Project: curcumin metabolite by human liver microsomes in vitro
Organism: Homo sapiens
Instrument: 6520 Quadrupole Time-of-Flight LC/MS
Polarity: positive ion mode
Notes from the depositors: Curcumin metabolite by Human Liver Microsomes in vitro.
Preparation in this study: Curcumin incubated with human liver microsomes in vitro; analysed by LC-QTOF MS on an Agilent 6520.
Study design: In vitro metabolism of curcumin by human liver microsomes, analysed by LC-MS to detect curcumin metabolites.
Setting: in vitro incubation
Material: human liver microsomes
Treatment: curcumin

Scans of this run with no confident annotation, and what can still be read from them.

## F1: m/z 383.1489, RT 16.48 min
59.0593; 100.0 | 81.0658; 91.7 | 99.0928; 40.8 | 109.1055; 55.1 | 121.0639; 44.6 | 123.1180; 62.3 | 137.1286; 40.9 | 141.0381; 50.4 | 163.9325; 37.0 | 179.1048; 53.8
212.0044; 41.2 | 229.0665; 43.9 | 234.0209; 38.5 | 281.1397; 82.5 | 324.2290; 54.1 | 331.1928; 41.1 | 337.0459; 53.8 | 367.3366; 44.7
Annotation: By mass alone: 59.0593 C2H7N2+. Formula: undetermined. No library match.

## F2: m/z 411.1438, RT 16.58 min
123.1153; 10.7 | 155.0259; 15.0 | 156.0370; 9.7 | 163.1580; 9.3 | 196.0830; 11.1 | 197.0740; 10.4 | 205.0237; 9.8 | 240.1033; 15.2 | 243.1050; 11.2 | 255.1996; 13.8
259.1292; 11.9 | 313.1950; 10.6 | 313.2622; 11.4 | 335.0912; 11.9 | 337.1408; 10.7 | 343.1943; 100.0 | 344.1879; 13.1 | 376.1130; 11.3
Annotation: Mass differences fit C2H2O3 to 337.1408. Formula: undetermined. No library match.

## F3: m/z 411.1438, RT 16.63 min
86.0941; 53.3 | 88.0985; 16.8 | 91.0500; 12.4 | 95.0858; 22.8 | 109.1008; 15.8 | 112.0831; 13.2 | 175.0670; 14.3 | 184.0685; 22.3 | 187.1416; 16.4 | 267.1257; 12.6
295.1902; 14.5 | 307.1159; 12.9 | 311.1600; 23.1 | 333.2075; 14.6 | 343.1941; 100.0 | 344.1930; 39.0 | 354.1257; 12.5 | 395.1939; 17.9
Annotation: By mass alone: 109.1008 C8H13+, 95.0858 C7H11+. Formula: undetermined. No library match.

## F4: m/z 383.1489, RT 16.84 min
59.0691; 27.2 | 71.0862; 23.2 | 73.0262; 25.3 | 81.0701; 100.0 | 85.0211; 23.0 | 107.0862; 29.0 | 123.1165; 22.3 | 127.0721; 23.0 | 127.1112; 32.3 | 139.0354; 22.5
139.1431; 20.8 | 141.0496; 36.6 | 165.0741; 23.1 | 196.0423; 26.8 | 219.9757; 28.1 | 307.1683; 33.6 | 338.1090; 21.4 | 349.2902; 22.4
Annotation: By mass alone: 123.1165 C9H15+, 107.0862 C8H11+, 81.0701 C6H9+, 71.0862 C5H11+. Formula: undetermined. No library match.

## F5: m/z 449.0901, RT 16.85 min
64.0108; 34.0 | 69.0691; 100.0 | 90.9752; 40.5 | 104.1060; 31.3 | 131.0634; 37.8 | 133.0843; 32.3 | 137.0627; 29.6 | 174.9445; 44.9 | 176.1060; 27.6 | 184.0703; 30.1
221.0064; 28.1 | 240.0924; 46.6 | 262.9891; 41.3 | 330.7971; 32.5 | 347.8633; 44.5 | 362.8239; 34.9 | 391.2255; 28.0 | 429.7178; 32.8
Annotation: By mass alone: 104.1060 C5H14NO+, 69.0691 C5H9+. Formula: undetermined. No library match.

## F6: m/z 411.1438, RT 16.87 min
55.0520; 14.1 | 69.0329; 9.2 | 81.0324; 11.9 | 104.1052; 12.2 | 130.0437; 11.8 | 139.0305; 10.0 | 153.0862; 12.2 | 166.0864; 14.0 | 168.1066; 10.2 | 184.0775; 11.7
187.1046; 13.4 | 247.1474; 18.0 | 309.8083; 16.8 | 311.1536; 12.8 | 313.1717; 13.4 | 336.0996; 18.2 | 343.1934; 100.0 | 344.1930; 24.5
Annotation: Formula: undetermined. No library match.

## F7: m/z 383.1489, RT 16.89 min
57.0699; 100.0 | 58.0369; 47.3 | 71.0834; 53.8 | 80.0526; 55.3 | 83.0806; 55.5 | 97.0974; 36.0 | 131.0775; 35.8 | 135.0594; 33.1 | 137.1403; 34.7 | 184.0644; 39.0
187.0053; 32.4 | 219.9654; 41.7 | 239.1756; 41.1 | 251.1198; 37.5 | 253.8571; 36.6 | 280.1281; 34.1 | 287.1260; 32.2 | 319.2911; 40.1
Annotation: By mass alone: 57.0699 C4H9+. Formula: undetermined. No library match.

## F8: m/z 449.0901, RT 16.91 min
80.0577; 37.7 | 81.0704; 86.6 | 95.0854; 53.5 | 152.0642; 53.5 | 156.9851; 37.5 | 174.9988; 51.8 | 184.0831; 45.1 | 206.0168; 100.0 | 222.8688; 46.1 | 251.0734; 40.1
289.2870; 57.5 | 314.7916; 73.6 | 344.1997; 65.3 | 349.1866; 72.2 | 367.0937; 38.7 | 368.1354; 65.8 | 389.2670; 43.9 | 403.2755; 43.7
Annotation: By mass alone: 95.0854 C7H11+, 81.0704 C6H9+. Formula: undetermined. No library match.

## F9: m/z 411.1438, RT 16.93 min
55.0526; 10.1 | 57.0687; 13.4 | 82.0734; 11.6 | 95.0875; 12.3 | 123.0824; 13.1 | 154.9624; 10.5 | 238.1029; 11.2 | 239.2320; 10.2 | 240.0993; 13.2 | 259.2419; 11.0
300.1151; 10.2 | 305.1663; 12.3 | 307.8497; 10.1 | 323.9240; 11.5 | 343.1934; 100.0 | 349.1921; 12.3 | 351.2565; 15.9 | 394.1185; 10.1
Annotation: By mass alone: 57.0687 C4H9+. Formula: undetermined. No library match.

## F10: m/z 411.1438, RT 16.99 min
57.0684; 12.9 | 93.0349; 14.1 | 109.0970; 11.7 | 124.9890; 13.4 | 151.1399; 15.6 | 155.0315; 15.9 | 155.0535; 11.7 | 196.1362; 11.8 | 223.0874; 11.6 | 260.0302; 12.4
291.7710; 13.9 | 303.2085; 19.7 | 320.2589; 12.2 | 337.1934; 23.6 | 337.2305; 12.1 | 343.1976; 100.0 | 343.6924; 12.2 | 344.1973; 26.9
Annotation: Formula: undetermined. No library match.

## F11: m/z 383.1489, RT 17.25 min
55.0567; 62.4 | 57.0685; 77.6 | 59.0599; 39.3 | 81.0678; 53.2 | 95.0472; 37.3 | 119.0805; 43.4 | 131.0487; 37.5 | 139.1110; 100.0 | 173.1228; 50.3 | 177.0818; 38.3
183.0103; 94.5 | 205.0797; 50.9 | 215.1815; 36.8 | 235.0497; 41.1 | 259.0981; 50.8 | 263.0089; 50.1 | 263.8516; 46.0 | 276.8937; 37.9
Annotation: By mass alone: 119.0805 C4H11N2O2+, 59.0599 C2H7N2+. Formula: undetermined. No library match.

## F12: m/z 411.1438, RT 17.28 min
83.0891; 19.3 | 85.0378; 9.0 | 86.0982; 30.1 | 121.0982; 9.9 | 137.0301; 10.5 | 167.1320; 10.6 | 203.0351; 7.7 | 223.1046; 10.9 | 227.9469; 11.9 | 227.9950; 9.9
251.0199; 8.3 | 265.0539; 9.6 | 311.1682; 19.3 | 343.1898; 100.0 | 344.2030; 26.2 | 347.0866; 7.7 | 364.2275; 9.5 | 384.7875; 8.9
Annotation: Formula: undetermined. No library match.

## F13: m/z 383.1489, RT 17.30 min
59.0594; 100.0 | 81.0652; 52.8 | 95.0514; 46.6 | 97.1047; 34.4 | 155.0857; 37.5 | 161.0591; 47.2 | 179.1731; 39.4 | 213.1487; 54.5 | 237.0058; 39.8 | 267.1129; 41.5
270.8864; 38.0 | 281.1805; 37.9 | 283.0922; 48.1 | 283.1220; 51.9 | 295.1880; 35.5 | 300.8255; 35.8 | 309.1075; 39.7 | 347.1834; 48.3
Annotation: By mass alone: 155.0857 C12H11+, 59.0594 C2H7N2+. Formula: undetermined. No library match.

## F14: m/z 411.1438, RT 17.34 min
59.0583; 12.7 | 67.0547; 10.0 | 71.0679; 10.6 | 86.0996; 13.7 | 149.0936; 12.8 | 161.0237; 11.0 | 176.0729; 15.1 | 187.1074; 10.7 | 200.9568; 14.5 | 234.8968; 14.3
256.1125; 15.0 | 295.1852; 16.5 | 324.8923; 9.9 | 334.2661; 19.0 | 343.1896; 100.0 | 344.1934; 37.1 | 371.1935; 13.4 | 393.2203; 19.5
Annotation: By mass alone: 67.0547 C5H7+. Formula: undetermined. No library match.

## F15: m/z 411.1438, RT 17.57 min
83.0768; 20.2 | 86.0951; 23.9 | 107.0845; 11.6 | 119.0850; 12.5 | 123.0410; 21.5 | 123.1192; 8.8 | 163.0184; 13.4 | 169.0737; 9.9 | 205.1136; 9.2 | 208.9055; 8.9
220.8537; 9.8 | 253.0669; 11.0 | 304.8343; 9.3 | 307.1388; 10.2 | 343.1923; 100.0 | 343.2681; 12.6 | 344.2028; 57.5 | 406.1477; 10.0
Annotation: By mass alone: 119.0850 C9H11+, 107.0845 C8H11+. Formula: undetermined. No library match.
